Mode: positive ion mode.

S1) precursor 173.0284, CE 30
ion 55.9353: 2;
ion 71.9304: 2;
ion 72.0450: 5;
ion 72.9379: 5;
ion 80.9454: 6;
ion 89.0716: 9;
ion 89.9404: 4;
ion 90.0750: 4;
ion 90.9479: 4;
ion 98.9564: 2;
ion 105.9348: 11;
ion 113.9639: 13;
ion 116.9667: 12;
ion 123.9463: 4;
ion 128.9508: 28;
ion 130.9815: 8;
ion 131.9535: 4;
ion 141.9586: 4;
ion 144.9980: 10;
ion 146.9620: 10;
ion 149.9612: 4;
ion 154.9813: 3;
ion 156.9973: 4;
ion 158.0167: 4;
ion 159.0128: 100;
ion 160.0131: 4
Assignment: Likely inorganic or metal-containing ion. It comes off at 26.5 min.

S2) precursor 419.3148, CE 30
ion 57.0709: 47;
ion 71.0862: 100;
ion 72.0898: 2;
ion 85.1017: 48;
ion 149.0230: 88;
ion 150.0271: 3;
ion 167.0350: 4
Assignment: Low-mass fragments fit 85.1017 C6H13+, 71.0862 C5H11+. It comes off at 26.5 min.

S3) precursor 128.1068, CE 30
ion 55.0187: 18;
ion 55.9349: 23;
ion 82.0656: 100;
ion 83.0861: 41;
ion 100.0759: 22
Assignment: Likely formula C7H13NO ([M+H]+, ion C7H14NO+). It comes off at 26.5 min.
Peak assignments: m/z 55.0187 C3H3O+ (loss of C4H11N); m/z 82.0656 C5H8N+ (loss of C2H6O); m/z 83.0861 C6H11+ (loss of CH3NO); m/z 100.0759 C5H10NO+ (loss of C2H4)
Possible structures for C7H13NO [M+H]+ (probability): 2-ethoxy-1-isocyano-2-methylpropane, [C-]#[N+]CC(C)(C)OCC (6%); N-(3-ethylcyclopentylidene)hydroxylamine, CCC1CCC(=NO)C1 (4%); 2-ethoxy-2,3,4,5-tetrahydropyridine, CCOC1CCCC=N1 (3%); something else (87%)

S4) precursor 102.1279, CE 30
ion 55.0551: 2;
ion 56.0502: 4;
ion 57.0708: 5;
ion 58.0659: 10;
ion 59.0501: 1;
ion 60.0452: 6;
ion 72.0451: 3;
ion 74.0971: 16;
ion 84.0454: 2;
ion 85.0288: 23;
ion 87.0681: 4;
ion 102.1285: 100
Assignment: Likely formula C6H15N ([M+H]+, ion C6H16N+). It comes off at 26.5 min.

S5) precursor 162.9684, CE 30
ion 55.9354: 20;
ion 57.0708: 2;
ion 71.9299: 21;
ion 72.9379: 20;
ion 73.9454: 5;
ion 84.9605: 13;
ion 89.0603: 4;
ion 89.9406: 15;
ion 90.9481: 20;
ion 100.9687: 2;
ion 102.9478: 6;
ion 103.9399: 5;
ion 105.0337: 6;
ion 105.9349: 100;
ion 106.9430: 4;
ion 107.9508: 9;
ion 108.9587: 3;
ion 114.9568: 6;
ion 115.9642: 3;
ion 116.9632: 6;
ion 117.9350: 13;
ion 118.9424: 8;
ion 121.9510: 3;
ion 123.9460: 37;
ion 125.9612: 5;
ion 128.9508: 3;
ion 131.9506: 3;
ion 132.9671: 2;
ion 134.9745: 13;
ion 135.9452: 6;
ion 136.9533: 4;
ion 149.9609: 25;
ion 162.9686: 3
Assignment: Likely inorganic or metal-containing ion. It comes off at 26.5 min.

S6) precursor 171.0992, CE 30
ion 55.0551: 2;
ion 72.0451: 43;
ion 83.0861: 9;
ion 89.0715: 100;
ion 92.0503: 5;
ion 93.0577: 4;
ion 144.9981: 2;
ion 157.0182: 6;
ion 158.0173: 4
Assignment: Composition C12H12N+; not identified further. What was isolated is the M+1 isotope of that ion. It comes off at 26.5 min.

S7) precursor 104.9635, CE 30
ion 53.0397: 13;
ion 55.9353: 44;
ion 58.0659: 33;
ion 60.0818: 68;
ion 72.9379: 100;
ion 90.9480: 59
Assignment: Reads as iron adduct ion (FeCH5O2+). It comes off at 26.5 min.

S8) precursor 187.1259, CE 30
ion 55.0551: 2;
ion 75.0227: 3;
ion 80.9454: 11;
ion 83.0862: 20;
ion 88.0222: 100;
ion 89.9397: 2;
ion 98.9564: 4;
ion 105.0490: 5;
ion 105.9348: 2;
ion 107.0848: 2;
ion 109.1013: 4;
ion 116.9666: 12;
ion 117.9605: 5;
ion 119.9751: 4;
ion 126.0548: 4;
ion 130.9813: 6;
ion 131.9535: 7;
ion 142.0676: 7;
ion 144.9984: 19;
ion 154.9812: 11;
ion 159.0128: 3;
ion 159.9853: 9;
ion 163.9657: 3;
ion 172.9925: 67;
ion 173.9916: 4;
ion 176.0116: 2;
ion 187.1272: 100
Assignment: Likely formula C9H18N2S ([M+H]+, ion C9H19N2S+). It comes off at 26.5 min.

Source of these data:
Organism or sample type: Homo sapiens
Instrument: Agilent 6545 QTOF
Strain: MDA-MB-231
Genotype: control (empty vector)
Extract: 80% methanol
Material: breast cancer cells
Sample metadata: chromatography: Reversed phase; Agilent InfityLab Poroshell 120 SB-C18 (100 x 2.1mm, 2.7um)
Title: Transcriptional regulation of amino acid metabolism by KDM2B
